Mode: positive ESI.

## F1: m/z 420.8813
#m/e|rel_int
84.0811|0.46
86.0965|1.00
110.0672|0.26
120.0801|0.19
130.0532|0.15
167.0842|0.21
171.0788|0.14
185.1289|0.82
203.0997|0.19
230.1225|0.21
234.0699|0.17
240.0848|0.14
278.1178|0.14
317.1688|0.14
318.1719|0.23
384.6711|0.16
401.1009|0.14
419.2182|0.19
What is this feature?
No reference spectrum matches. No confident formula. Fragments with one fitting formula: 120.0801 C8H10N+, 86.0965 C5H12N+, 84.0811 C5H10N+. Often a marker: 120.0801 (phenylalanine immonium), 86.0965 (leucine or isoleucine immonium), 84.0811 (lysine or pipecolate immonium); isomers are possible. RT 1.9 min.

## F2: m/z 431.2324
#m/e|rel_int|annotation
86.0963|0.13|C5H12N+
120.0805|0.03|
130.0514|0.03|
139.1227|0.03|
141.1023|0.02|
148.0599|0.04|
157.1326|0.10|C8H17N2O+
185.1274|0.04|C9H17N2O2+
186.1232|0.04|C8H16N3O2+
201.1225|0.04|C9H17N2O3+
215.1392|0.04|
229.1538|0.07|C11H21N2O3+
247.1109|1.00|C10H19N2O3S+
248.1146|0.11|
249.1075|0.04|
263.1381|0.11|C14H19N2O3+
284.1230|0.04|C12H18N3O5+
397.2074|0.02|
What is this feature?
C19H35N4O5S+; most likely C19H34N4O5S as [M+H]+. No structure assigned. (p = 0.79). RT 2.4 min.
Possible structures for C19H34N4O5S [M+H]+ (probability): CCC(C)C(NC(=O)C(C)N)C(=O)N1CCCC1C(=O)NC(CCSC)C(=O)O, p=0.10 | CSCCC(NC(=O)C1CCCN1C(=O)C(CC(C)C)NC(=O)C(C)N)C(=O)O, p=0.04 | other, p=0.86

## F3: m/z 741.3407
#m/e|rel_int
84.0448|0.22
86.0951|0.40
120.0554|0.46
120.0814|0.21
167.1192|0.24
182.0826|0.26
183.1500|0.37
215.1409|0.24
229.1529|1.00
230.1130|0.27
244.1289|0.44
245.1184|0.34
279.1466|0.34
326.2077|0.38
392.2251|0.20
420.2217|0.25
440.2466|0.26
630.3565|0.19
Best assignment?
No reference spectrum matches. No confident formula. Fragments with one fitting formula: 120.0814 C8H10N+, 86.0951 C5H12N+, 84.0448 C4H6NO+. Often a marker: 120.0814 (phenylalanine immonium), 86.0951 (leucine or isoleucine immonium), 84.0448 (glutamate or glutamine fragment); isomers are possible. RT 2.9 min.

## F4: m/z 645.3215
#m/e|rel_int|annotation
86.0954|0.06|C5H12N+
116.0712|0.05|C5H10NO2+
215.1366|0.05|C8H20N2NaO3+
229.1547|0.21|
230.1512|0.04|C13H21NNaO+
252.0963|0.08|
285.1464|0.06|
326.2077|0.04|
348.1516|0.04|
349.1503|0.12|
389.1770|0.09|
416.1842|0.09|C26H26NO4+
417.1831|0.04|
435.1876|0.11|
462.2356|0.08|
532.2375|0.27|
533.2382|0.05|
645.3220|1.00|C29H46N6NaO9+ (precursor)
Best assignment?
C29H46N6NaO9+; most likely C29H46N6O9 as [M+Na]+. No structure assigned. This scan alone may not settle the call. (p = 0.72). RT 2.9 min.

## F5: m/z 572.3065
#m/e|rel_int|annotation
86.0958|0.20|C5H12N+
116.0693|0.12|C5H10NO2+
136.0374|0.08|
183.1484|0.07|C10H19N2O+
187.1051|0.07|
195.1106|0.15|
197.0897|0.45|
215.1381|0.08|C10H19N2O3+
217.1296|0.13|C8H17N4O3+
229.1552|1.00|C11H21N2O3+
230.1546|0.11|C15H20NO+
244.1327|0.07|C15H18NO2+
245.1263|0.06|
316.1645|0.34|C17H22N3O3+
317.1714|0.09|
326.2054|0.08|C16H28N3O4+
344.1597|0.13|C18H22N3O4+
474.7462|0.08|
What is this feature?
C29H42N5O7+; most likely C29H41N5O7 as [M+H]+. No structure assigned. This scan alone may not settle the call. (p = 0.88). RT 2.9 min.

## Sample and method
Study organism: Homo sapiens
Acquired on: maXis
Preparation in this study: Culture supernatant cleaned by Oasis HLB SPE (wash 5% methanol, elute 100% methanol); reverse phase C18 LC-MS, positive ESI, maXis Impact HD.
Strain: Staphylococcus aureus TCH70 (MRSA)
Material: culture supernatant
Method: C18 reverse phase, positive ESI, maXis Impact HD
Extract: SPE, 100% methanol elution
Setting: aerobic
Medium: tryptic soy broth
Title: HMP cultures full set
Keywords: bacteria, cultures, gut
